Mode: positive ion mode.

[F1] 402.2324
ms2 = {55.059: 3, 70.027: 4, 72.083: 25, 86.098: 9, 98.025: 6, 124.076: (5, "C7H10NO+"), 127.087: (19, "C6H11N2O+"), 141.101: 26, 152.072: 4, 169.096: 26, 186.124: (100, "C8H16N3O2+"), 189.123: (16, "C8H17N2O3+"), 195.151: 6, 208.998: 4, 210.059: 3, 214.118: (40, "C9H16N3O3+"), 218.118: (10, "C13H16NO2+"), 268.158: 5, 315.040: 17, 327.200: 14, 361.042: 6, 368.193: 4}
Result: Ion formula probably C17H32N5O6+. Retention time: 206 s.

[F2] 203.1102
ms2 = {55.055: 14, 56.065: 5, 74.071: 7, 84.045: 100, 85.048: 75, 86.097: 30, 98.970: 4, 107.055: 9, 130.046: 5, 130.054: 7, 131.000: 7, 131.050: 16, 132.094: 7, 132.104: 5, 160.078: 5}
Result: C9H16NO4+; most likely C9H15NO4 as [M+H]+. No structure assigned. Likely class: Carboxylic acids and derivatives. The selected precursor is its M+1 isotope peak. Retention time: 201 s.

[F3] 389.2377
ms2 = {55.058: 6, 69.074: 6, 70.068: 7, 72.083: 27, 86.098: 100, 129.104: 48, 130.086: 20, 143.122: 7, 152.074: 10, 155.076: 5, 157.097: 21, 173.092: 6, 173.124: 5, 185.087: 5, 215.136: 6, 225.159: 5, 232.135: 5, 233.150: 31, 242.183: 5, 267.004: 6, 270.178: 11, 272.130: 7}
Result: The ion is C17H33N4O6+. This scan alone may not settle the call. Retention time: 207 s.

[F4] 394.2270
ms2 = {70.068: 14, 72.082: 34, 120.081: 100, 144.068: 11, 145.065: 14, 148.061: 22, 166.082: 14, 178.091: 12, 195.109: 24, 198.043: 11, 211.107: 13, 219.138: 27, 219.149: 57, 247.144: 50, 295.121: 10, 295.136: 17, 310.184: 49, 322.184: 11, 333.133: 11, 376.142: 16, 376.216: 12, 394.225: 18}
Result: Losses from the precursor: H2O to 376.216. Low-mass fragments fit 120.081 C8H10N+. Often a marker: 120.081 (phenylalanine immonium); isomers are possible. No confident formula. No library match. Retention time: 200 s.

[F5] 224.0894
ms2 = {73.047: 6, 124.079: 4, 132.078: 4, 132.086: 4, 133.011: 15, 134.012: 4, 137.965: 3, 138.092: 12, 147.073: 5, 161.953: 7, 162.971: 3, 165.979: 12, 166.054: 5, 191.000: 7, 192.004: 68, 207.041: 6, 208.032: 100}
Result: The ion is C9H15NNaO4+. Another ion of the same compound would help confirm this. Much of the strong signal is not assigned to this ion. Retention time: 201 s.

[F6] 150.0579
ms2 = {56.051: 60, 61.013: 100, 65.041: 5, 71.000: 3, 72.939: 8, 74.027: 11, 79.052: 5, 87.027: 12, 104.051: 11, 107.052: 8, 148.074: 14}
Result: Ion formula probably C5H12NO2S+. This scan alone may not settle the call. Much of the strong signal is not assigned to this ion. Retention time: 203 s.

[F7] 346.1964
ms2 = {55.057: 15, 56.054: 8, 70.067: 8, 72.083: 79, 84.045: (20, "C4H6NO+"), 86.099: 5, 102.056: 33, 118.087: (14, "C5H12NO2+"), 156.104: 4, 158.088: 4, 169.096: 5, 183.113: (48, "C9H15N2O2+"), 198.075: 5, 201.064: 4, 201.122: (91, "C9H17N2O3+"), 211.107: (16, "C10H15N2O3+"), 226.027: 3, 229.118: (100, "C10H17N2O4+"), 247.116: 17, 256.132: (12, "C13H20O5+•"), 284.103: 3, 346.196: (39, "C15H28N3O6+ precursor")}
Result: C15H28N3O6+; most likely C15H27N3O6 as [M+H]+. No structure assigned. Retention time: 202 s.
Candidates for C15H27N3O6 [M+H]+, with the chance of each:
0.28 Val-Glu-Val, CC(C)C(N)C(=O)NC(CCC(=O)O)C(=O)NC(C(=O)O)C(C)C
0.10 Glu-Val-Val, CC(C)C(NC(=O)C(NC(=O)C(N)CCC(=O)O)C(C)C)C(=O)O
0.62 not listed

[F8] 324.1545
ms2 = {56.053: 7, 58.069: 4, 69.047: 6, 74.061: 38, 77.040: 3, 86.061: (24, "C4H8NO+"), 96.044: (17, "C5H6NO+"), 103.056: 7, 113.072: (21, "C5H9N2O+"), 120.081: (100, "C8H10N+"), 131.082: (31, "C5H11N2O2+"), 141.065: (7, "C6H9N2O2+"), 146.057: (6, "C4H8N3O3+"), 146.097: (5, "C10H12N+"), 149.056: (5, "C4H9N2O4+"), 158.095: 5, 159.076: (18, "C6H11N2O3+"), 166.086: (49, "C9H12NO2+"), 192.103: (8, "C11H14NO2+"), 233.095: 4, 267.128: 3, 306.143: 12}
Result: [M+H]+ of C15H21N3O5; probably Gly-Thr-Phe, CC(O)C(NC(=O)CN)C(=O)NC(Cc1ccccc1)C(=O)O or a near isomer. Likely class: Carboxylic acids and derivatives. Retention time: 204 s.
Candidates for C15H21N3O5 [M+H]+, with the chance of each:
0.72 Gly-Thr-Phe, CC(O)C(NC(=O)CN)C(=O)NC(Cc1ccccc1)C(=O)O
0.28 not listed

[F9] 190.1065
ms2 = {53.042: 5, 55.057: 51, 56.051: 3, 57.059: 8, 59.056: 4, 72.081: (100, "C4H10N+"), 144.098: 15, 175.062: 3}
Result: Ion formula probably C8H16NO4+. This spectrum alone may not be enough to confirm it. Retention time: 204 s.

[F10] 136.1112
ms2 = {51.027: 5, 65.040: 9, 66.048: 5, 67.044: 6, 77.039: (12, "C6H5+"), 80.049: (6, "C5H6N+"), 91.054: (4, "C7H7+"), 92.050: (13, "C6H6N+"), 93.056: 19, 104.046: 5, 118.065: 6, 120.080: (100, "C8H10N+"), 121.086: 19, 136.111: (26, "C9H14N+ precursor")}
Result: Ion formula probably C9H14N+. This spectrum alone may not be enough to confirm it. Retention time: 203 s.

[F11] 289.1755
ms2 = {55.057: 11, 56.053: 8, 81.036: 5, 82.068: 3, 84.082: 58, 102.089: 3, 130.087: (100, "C6H12NO2+"), 144.102: (22, "C7H14NO2+"), 182.089: 3, 211.090: 4}
Result: Ion formula probably C13H25N2O5+. This spectrum alone may not be enough to confirm it. Retention time: 203 s.

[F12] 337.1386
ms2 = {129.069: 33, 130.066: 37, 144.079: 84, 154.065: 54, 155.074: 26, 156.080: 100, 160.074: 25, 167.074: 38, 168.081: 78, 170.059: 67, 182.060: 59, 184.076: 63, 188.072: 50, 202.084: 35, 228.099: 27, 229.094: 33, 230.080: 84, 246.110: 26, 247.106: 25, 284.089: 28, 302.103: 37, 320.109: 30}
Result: Losses from the precursor: H2O + NH3 to 302.103. Low-mass fragments fit 130.066 C9H8N+. Often a marker: 130.066 (indole methylene); isomers are possible. No confident formula. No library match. Retention time: 204 s.

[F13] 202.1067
ms2 = {55.058: 7, 56.052: 13, 73.066: 4, 84.045: (100, "C4H6NO+"), 86.062: 3, 130.051: (31, "C5H8NO3+")}
Result: C9H16NO4+; most likely C9H15NO4 as [M+H]+. No structure assigned. Likely class: Carboxylic acids and derivatives. Retention time: 202 s.

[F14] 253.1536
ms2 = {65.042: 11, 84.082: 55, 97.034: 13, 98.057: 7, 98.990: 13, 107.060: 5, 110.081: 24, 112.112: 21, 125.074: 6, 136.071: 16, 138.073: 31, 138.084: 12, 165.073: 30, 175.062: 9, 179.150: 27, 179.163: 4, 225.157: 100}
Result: Low-mass fragments fit 112.112 C7H14N+, 107.060 C6H7N2+. No confident formula. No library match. Retention time: 207 s.

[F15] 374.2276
ms2 = {69.070: (9, "C5H9+"), 84.045: (6, "C4H6NO+"), 86.097: (100, "C5H12N+"), 130.049: (12, "C5H8NO3+"), 148.060: (12, "C5H10NO4+"), 170.117: 3, 199.178: 81, 227.176: (26, "C12H23N2O2+"), 256.055: 8, 261.115: 4, 261.145: (53, "C11H21N2O5+"), 374.226: (4, "C17H32N3O6+ precursor")}
Result: [M+H]+ of C17H31N3O6; a weak lead is Ile-Ile-Glu, CCC(C)C(N)C(=O)NC(C(=O)NC(CCC(=O)O)C(=O)O)C(C)CC or something close to it. Retention time: 204 s.
Candidates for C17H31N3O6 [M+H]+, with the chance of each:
0.08 Ile-Ile-Glu, CCC(C)C(N)C(=O)NC(C(=O)NC(CCC(=O)O)C(=O)O)C(C)CC
0.08 Leu-Leu-Glu, CC(C)CC(N)C(=O)NC(CC(C)C)C(=O)NC(CCC(=O)O)C(=O)O
0.07 Ile-Leu-Glu, CCC(C)C(N)C(=O)NC(CC(C)C)C(=O)NC(CCC(=O)O)C(=O)O
0.05 Leu-Ile-Glu, CCC(C)C(NC(=O)C(N)CC(C)C)C(=O)NC(CCC(=O)O)C(=O)O
0.72 not listed

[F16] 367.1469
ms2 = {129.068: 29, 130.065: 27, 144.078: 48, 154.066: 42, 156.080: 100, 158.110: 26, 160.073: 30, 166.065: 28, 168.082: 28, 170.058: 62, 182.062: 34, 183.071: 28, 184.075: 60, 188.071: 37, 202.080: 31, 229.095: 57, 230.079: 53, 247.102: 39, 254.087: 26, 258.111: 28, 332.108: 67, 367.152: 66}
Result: Possibly a dimer of the ion at 184.075. Low-mass fragments fit 130.065 C9H8N+. Often a marker: 130.065 (indole methylene); isomers are possible. No confident formula. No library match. Retention time: 206 s.

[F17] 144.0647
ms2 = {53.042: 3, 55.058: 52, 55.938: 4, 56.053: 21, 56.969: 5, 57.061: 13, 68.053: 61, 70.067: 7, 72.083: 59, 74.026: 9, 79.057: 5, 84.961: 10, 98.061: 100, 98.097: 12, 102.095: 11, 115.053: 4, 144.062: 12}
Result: The ion is C6H10NO3+. May be an in-source fragment. Much of the strong signal is not assigned to this ion. Retention time: 203 s.

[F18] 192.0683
ms2 = {56.052: 86, 57.039: 3, 61.013: 100, 68.051: 20, 74.023: (10, "C2H4NO2+"), 74.062: 6, 84.045: (4, "C4H6NO+"), 87.027: (9, "C4H7S+"), 98.060: (63, "C5H8NO+"), 102.055: (13, "C4H8NO2+"), 104.052: (64, "C4H10NS+"), 128.068: 4, 131.074: 3, 132.082: 3, 133.031: (52, "C5H9O2S+"), 144.067: (37, "C6H10NO3+"), 146.065: (8, "C6H12NOS+"), 150.059: (21, "C5H12NO2S+")}
Result: The ion is C7H14NO3S+. Likely class: Carboxylic acids and derivatives. Retention time: 203 s.

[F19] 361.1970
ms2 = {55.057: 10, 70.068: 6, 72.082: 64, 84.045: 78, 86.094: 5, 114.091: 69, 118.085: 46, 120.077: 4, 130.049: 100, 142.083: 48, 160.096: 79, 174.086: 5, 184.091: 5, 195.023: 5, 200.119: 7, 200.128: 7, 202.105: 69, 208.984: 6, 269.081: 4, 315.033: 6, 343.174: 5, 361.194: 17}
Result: Low-mass fragments fit 84.045 C4H6NO+, 72.082 C4H10N+. Often a marker: 84.045 (glutamate or glutamine fragment); isomers are possible. No confident formula. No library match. Retention time: 201 s.

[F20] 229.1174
ms2 = {57.073: 5, 69.073: 16, 73.042: 7, 77.041: 8, 79.056: 8, 81.072: 7, 84.083: 10, 85.041: 66, 86.097: (31, "C5H12N+"), 88.041: 4, 91.057: 8, 96.082: 15, 113.036: 27, 113.108: (37, "C6H13N2+"), 141.103: (100, "C7H13N2O+"), 156.097: 4, 165.056: 11, 167.069: (11, "C9H11O3+"), 169.098: (27, "C8H13N2O2+"), 201.127: 7, 209.072: 4, 211.108: (50, "C10H15N2O3+")}
Result: Ion formula probably C10H17N2O4+. This spectrum alone may not be enough to confirm it. Retention time: 204 s.
Candidates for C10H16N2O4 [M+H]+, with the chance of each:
0.05 2-(5-butan-2-yl-3,6-dioxopiperazin-2-yl)acetic acid, CCC(C)C1NC(=O)C(CC(=O)O)NC1=O (in silico)
0.05 CC(C)CC1NC(=O)C(CC(=O)O)NC1=O
0.90 not listed

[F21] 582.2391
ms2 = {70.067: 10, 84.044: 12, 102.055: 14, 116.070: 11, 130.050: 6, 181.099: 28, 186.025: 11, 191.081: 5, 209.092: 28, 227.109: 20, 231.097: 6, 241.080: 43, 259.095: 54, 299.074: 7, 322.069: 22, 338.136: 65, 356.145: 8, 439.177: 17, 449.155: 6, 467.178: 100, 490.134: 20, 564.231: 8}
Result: Low-mass fragments fit 130.050 C5H8NO3+, 116.070 C5H10NO2+, 102.055 C4H8NO2+. No confident formula. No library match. Retention time: 203 s.

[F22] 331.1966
ms2 = {70.065: (75, "C4H8N+"), 72.081: (100, "C4H10N+"), 86.096: (40, "C5H12N+"), 99.044: (46, "C5H7O2+"), 103.050: (33, "C3H7N2O2+"), 115.079: 58, 120.082: (24, "C8H10N+"), 129.100: 77, 132.095: 29, 132.107: 25, 143.085: (39, "C11H11+"), 143.115: 43, 145.080: 43, 157.101: (59, "C12H13+"), 162.080: 41, 170.116: 28, 187.139: 25, 189.115: (27, "C12H15NO+•"), 200.101: 30, 268.196: 35, 269.138: 24, 270.143: 35}
Result: Ion formula probably C14H27N4O5+. This spectrum alone may not be enough to confirm it. Retention time: 202 s.

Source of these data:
Source given for the study: vinegar
MS platform: Agilent 5977B,  TripleTOF5600
Material: commercial vinegar
Dataset: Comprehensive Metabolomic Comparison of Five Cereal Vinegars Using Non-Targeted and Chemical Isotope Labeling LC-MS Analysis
